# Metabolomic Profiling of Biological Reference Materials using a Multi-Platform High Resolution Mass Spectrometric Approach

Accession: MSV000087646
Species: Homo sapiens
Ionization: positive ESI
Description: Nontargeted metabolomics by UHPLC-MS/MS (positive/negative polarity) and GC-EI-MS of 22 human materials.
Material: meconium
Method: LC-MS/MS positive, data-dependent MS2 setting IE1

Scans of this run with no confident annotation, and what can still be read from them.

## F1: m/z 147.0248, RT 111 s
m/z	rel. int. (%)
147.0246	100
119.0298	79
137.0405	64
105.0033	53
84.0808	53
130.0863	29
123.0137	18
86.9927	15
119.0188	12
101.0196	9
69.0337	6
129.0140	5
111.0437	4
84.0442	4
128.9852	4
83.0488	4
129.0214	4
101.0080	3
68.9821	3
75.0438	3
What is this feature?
Precursor loses CO to 119.0298, CH2O2 to 101.0196. No confident formula. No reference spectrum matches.

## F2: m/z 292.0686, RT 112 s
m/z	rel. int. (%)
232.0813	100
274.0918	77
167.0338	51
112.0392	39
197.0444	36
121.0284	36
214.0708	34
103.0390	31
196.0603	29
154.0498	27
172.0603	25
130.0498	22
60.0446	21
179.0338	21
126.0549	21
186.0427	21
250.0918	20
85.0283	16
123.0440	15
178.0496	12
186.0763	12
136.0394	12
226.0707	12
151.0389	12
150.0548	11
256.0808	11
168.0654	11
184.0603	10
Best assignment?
Low-mass fragments fit 172.0603 C7H10NO4+, 168.0654 C8H10NO3+, 154.0498 C7H8NO3+, 130.0498 C5H8NO3+, 126.0549 C6H8NO2+, 123.0440 C7H7O2+, 112.0392 C5H6NO2+, 103.0390 C4H7O3+, 85.0283 C4H5O2+, 60.0446 C2H6NO+. No confident formula. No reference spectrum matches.

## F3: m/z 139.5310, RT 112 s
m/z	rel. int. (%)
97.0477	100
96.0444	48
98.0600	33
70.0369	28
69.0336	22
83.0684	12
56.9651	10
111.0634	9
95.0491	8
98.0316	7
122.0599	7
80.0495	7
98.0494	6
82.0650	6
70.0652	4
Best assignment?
No confident formula. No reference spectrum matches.

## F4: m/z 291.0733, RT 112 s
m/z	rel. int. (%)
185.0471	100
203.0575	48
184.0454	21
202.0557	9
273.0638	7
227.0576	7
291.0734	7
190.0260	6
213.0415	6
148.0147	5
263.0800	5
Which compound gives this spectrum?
Candidate ion formulas, none certain: C10H16N2O6P+ (score 0.24, explains 63%). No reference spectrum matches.

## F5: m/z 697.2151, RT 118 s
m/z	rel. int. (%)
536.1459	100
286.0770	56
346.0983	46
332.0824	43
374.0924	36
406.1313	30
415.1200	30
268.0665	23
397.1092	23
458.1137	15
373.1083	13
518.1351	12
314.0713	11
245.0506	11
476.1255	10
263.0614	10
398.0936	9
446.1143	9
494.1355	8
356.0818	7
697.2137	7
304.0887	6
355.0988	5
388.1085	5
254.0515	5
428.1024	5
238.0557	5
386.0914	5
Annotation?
Ion formula probably C26H42NaO20+. This ion alone may not settle the call.
Peak formulas, by exact mass: 245.0506 C6H13O10+ | 263.0614 C6H15O11+ | 346.0983 C25H14O2+• | 355.0988 C14H20NaO9+ | 373.1083 C23H17O5+ | 397.1092 C16H22NaO10+ | 415.1200 C16H24NaO11+ | 697.2137 C26H42NaO20+ precursor

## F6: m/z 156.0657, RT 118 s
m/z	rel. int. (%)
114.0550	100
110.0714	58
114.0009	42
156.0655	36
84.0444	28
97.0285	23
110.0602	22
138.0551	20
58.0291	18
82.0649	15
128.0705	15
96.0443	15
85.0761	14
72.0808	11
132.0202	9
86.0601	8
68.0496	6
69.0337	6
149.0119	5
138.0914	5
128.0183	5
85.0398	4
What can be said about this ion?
Ion formula probably C7H10NO3+. This scan alone may not settle the call.
Peak formulas, by exact mass: 58.0291 C2H4NO+ (C5H6O2 lost) | 68.0496 C4H6N+ (C3H4O3 lost) | 69.0337 C4H5O+ (C3H5NO2 lost) | 72.0808 C4H10N+ (C3O3 lost) | 82.0649 C5H8N+ (C2H2O3 lost) | 84.0444 C4H6NO+ (C3H4O2 lost) | 86.0601 C4H8NO+ (C3H2O2 lost) | 96.0443 C5H6NO+ (C2H4O2 lost) | 97.0285 C5H5O2+ (C2H5NO lost) | 110.0602 C6H8NO+ (CH2O2 lost) | 114.0550 C5H8NO2+ (C2H2O lost) | 128.0705 C6H10NO2+ (CO lost) | 138.0551 C7H8NO2+ (H2O lost) | 156.0655 C7H10NO3+ precursor

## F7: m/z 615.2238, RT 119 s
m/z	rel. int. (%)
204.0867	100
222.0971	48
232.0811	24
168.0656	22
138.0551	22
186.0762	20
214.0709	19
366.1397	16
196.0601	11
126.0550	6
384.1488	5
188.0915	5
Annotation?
Likely formula C23H38N2O17 ([M+H]+, ion C23H39N2O17+). Class: Organooxygen compounds.
Structure candidates for C23H38N2O17 [M+H]+, most likely first: COC1C(O)C(CO)OC(OC2C(C(=O)O)OC(OC3C(O)C(CO)OC(O)C3NC(C)=O)C(O)C2O)C1NC(C)=O: 7% | COC1OC(CO)C(OC2OC(C(=O)O)C(OC3OC(CO)C(O)C(O)C3NC(C)=O)C(O)C2O)C(O)C1NC(C)=O: 4% | other: 89%
Peak formulas, by exact mass: 126.0550 C6H8NO2+ | 138.0551 C7H8NO2+ | 168.0656 C8H10NO3+ | 186.0762 C8H12NO4+ | 188.0915 C8H14NO4+ | 196.0601 C9H10NO4+ | 204.0867 C8H14NO5+ | 214.0709 C9H12NO5+ | 222.0971 C8H16NO6+ | 232.0811 C9H14NO6+ | 366.1397 C14H24NO10+ | 384.1488 C14H26NO11+

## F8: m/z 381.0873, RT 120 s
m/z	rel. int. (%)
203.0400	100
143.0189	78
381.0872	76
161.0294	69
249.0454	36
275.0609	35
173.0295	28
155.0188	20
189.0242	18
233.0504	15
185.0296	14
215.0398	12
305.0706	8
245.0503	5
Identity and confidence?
Precursor loses C5H8O4 to 249.0454. Candidate ion formulas, none certain: C18H18N2NaO4S+ (score 0.17, explains 100%). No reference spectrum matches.

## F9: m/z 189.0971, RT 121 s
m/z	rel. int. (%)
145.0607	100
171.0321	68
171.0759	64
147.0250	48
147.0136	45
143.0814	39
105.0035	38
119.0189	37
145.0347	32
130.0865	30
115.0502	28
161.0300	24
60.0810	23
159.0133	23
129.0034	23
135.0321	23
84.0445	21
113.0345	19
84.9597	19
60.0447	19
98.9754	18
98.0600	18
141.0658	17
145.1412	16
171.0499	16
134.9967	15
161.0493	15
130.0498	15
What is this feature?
Low-mass fragments fit 145.0607 C5H9N2O3+, 143.0814 C6H11N2O2+, 141.0658 C6H9N2O2+, 130.0498 C5H8NO3+, 115.0502 C4H7N2O2+, 113.0345 C4H5N2O2+, 84.0445 C4H6NO+, 60.0810 C3H10N+, 60.0447 C2H6NO+. No confident formula. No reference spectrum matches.

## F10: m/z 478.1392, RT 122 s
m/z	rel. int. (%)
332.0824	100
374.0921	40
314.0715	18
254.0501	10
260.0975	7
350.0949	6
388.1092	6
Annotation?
Precursor loses C6H10O4 to 332.0824. No confident formula. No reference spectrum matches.

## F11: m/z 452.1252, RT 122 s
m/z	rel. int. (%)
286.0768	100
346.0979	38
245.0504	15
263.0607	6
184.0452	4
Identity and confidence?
No confident formula. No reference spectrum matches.

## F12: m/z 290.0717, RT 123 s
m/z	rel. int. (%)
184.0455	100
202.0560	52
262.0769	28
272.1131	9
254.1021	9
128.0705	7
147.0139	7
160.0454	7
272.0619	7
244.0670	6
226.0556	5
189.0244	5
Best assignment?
Precursor loses CO to 262.0769. No confident formula. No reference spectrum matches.

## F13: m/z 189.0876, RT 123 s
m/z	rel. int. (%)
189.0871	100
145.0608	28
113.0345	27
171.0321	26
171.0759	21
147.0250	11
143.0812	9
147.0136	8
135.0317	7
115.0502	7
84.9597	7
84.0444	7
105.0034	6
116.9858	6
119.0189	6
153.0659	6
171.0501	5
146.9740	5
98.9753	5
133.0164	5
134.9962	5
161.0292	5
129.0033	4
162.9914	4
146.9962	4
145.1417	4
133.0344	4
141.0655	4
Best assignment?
Precursor loses 2 H2O to 153.0659, CH2O2 to 143.0812. Low-mass fragments fit 171.0759 C7H11N2O3+, 145.0608 C5H9N2O3+, 143.0812 C6H11N2O2+, 141.0655 C6H9N2O2+, 115.0502 C4H7N2O2+, 113.0345 C4H5N2O2+, 84.0444 C4H6NO+. No confident formula. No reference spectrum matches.

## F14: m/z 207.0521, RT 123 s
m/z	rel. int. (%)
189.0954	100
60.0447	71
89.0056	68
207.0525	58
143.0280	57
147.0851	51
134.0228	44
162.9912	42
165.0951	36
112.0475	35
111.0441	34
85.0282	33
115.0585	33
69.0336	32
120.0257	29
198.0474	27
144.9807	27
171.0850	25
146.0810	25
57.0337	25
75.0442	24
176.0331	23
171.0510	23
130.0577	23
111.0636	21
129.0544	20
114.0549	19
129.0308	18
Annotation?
Low-mass fragments fit 146.0810 C6H12NO3+, 129.0544 C6H9O3+, 114.0549 C5H8NO2+, 111.0441 C6H7O2+, 85.0282 C4H5O2+, 75.0442 C3H7O2+, 69.0336 C4H5O+, 60.0447 C2H6NO+, 57.0337 C3H5O+. No confident formula. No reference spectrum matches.

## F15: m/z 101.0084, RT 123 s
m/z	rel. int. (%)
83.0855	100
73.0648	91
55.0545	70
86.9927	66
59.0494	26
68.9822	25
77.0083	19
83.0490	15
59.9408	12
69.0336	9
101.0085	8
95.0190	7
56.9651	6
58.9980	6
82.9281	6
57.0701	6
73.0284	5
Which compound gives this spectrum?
Precursor loses CH4O to 68.9822. No confident formula. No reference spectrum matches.

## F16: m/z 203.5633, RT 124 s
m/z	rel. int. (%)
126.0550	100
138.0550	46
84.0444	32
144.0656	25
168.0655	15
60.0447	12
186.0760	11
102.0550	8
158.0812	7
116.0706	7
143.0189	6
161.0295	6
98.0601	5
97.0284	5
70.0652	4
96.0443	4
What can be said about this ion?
No confident formula. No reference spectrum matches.

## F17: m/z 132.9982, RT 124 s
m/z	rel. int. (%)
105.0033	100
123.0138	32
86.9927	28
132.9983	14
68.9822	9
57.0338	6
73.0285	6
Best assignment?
Likely magnesium adduct ion: MgC2H5O5+.

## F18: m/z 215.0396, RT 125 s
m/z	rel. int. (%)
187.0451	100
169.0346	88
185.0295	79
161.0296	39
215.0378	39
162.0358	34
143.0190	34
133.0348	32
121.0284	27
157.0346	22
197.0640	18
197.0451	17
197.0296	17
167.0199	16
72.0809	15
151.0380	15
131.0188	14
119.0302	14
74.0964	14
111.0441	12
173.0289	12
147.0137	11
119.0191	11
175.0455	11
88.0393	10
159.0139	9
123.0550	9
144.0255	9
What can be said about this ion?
Precursor loses H2O to 197.0296, CO to 187.0451, CH2O to 185.0295, CH2O2 to 169.0346. Low-mass fragments fit 88.0393 C3H6NO2+. No confident formula. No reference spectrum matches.

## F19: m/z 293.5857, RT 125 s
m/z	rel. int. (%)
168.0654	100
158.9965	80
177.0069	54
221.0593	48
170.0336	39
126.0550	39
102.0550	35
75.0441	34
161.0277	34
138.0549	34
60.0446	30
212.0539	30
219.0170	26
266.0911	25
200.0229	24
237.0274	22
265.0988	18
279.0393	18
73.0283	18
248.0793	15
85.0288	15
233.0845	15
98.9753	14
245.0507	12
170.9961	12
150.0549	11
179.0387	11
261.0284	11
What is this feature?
Low-mass fragments fit 85.0288 C4H5O2+, 75.0441 C3H7O2+, 73.0283 C3H5O2+, 60.0446 C2H6NO+. No confident formula. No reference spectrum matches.
